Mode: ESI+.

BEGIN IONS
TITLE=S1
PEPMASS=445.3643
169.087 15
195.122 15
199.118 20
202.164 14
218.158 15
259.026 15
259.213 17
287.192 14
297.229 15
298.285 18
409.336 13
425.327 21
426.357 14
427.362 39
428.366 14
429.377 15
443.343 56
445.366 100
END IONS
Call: Ion formula probably C29H49O3+. This scan alone may not settle the call. Some main peaks are unassigned, so the spectrum may be mixed. RT 478 s.

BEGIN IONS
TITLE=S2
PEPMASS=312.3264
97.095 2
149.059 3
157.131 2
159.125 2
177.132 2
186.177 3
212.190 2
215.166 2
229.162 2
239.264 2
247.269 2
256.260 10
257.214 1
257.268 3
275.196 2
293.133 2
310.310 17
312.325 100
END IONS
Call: Ion formula probably C20H42NO+. This scan alone may not settle the call. RT 479 s.

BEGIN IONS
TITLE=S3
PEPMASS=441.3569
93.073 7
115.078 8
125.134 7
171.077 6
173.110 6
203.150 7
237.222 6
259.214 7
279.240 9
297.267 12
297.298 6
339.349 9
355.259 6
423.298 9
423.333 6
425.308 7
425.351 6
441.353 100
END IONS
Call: By mass alone: 125.134 C9H17+. RT 479 s.

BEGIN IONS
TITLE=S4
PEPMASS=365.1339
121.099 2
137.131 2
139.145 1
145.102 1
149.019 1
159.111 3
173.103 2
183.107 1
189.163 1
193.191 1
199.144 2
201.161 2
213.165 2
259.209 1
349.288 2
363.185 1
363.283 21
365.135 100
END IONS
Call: Ion formula probably C20H22NaO5+. This ion alone may not settle the call. RT 480 s.

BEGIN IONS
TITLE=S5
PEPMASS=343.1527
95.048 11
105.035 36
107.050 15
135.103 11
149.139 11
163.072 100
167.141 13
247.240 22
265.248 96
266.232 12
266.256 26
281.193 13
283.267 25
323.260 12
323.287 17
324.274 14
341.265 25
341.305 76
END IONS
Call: Ion formula probably C20H23O5+. Some main peaks are unassigned, so the spectrum may be mixed. RT 480 s.

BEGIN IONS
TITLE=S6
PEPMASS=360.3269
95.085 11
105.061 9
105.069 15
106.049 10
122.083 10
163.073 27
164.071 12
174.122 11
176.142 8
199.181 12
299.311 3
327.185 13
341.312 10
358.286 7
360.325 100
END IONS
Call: Composition C24H42NO+; not identified further. This scan alone may not settle the call. RT 484 s.

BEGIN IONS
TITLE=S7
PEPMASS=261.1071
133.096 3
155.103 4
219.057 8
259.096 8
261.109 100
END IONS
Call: Ion formula probably C13H18NaO4+. This ion alone may not settle the call. RT 544 s.

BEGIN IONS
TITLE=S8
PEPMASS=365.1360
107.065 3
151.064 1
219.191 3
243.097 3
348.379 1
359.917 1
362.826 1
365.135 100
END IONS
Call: Ion formula probably C20H22NaO5+. This ion alone may not settle the call. RT 546 s.

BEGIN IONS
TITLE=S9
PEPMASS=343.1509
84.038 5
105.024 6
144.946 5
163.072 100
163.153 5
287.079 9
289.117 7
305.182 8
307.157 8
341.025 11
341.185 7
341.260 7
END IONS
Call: Ion formula probably C20H23O5+. This scan alone may not settle the call. Some main peaks are unassigned, so the spectrum may be mixed. RT 546 s.

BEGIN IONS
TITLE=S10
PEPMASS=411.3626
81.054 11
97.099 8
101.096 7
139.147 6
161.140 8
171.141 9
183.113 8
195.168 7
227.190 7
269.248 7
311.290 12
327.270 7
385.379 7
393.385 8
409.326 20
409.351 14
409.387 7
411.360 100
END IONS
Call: By mass alone: 161.140 C6H17N4O+, 139.147 C10H19+. RT 548 s.

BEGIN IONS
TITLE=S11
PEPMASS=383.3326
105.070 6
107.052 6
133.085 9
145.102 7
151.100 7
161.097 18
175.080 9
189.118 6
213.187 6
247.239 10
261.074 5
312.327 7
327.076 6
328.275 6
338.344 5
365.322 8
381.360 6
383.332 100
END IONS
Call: Ion formula probably C27H43O+. The call may need more than this one scan. RT 550 s.

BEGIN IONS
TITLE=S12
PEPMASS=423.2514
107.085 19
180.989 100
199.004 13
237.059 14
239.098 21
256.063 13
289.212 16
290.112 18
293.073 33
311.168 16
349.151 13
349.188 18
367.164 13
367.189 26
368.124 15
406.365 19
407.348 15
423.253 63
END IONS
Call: Ion formula probably C20H40O7P+. This scan alone may not settle the call. Some main peaks are unassigned, so the spectrum may be mixed. RT 551 s.

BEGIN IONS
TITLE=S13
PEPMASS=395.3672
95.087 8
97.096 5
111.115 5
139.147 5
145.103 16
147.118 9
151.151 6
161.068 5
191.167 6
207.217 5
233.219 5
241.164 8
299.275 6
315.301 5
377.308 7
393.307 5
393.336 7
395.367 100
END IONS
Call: Ion formula probably C29H47+. This scan alone may not settle the call. RT 554 s.

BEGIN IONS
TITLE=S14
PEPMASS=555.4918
95.086 10 C7H11+
163.138 9
167.137 8
173.118 12 C9H17O3+
179.144 11 C12H19O+
245.228 7 C18H29+
253.257 8
263.239 12 C18H31O+
278.210 13
281.250 25 C18H33O2+
282.240 13
299.259 100 C18H35O3+
300.258 32
535.472 7
537.452 9
537.495 30
538.500 7
553.435 11
END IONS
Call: Ion formula probably C34H67O5+. This scan alone may not settle the call. RT 560 s.

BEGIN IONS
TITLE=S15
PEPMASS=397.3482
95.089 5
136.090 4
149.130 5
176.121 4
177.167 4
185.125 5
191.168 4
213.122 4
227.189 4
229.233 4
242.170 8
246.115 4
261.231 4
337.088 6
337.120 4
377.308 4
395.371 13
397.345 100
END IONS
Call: Ion formula probably C28H45O+. This scan alone may not settle the call. RT 561 s.

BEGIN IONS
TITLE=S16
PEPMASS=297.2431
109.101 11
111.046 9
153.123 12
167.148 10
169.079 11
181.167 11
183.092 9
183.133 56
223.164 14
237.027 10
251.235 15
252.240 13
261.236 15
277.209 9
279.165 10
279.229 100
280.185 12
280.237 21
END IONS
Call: Ion formula probably C18H33O3+. RT 567 s.

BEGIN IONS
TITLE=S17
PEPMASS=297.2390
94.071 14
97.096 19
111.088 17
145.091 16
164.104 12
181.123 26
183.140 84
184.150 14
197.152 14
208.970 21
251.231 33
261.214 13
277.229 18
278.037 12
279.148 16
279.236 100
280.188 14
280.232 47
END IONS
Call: Ion formula probably C18H33O3+. This scan alone may not settle the call. Some main peaks are unassigned, so the spectrum may be mixed. RT 568 s.

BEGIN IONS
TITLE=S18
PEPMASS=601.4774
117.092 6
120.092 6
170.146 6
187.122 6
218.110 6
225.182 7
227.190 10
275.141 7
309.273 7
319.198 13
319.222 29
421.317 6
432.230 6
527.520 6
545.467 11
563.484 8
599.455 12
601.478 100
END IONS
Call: Ion formula probably C36H66NaO5+. This ion alone may not settle the call. RT 568 s.

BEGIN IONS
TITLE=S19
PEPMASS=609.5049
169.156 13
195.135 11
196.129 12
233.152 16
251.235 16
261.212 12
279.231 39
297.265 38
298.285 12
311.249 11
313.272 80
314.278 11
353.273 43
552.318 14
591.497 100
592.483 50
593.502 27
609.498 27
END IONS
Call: Mass differences fit NH3 to 592.483, H2O to 591.497. Candidate ion formulas, none certain: C38H65N4O2+ (score 0.14, explains 91%). RT 573 s.

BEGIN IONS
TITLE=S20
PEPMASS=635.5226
169.122 12 C10H17O2+
169.158 12 C11H21O+
183.131 14
251.213 16
251.239 14 C17H31O+
279.228 22
283.256 14
284.270 15
323.295 31 C21H39O2+
339.293 55 C21H39O3+
340.294 39
353.270 55 C21H37O4+
354.255 21
617.514 100 C39H69O5+ loss of H2O
618.520 68
619.507 27
632.490 25
633.496 33
END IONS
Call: Ion formula probably C39H71O6+. RT 575 s.

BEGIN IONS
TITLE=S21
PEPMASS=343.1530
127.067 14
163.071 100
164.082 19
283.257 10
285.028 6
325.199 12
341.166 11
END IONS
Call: Likely Di(propylene glycol) dibenzoate, CC(COCC(C)OC(=O)c1ccccc1)OC(=O)c1ccccc1 (C20H22O5, [M+H]+). Some main peaks are unassigned, so the spectrum may be mixed. RT 580 s.

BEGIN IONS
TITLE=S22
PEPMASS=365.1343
97.104 3
109.061 2 C5H10NaO+
217.100 2
226.936 2
243.082 2 C18H11O+ loss of C2H11NaO4
243.118 2
279.152 2
365.136 100 precursor
END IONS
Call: Ion formula probably C20H22NaO5+. Likely class: Benzene and substituted derivatives. This ion alone may not settle the call. RT 581 s.

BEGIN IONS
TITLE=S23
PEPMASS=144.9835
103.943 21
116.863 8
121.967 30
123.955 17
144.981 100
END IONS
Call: Ion formula probably C5H2N2NaS+. RT 588 s.

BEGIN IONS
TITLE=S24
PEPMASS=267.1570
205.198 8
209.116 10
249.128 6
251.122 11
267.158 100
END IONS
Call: Ion formula probably C15H23O4+. This scan alone may not settle the call. RT 593 s.

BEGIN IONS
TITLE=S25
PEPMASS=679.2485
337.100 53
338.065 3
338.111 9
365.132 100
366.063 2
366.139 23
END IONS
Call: Candidate ion formulas, none certain: C40H39O10+ (score 0.24, explains 84%); C29H43O18+ (score 0.14, explains 86%). RT 594 s.

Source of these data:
Source given for the study: environmental samples
MS platform: maXis
Sample metadata: setting: semi-arid steppe facility; method: reverse phase C18, positive ESI, maXis II; treatment: cadaver decomposition; material: soil swab near human cadaver
Data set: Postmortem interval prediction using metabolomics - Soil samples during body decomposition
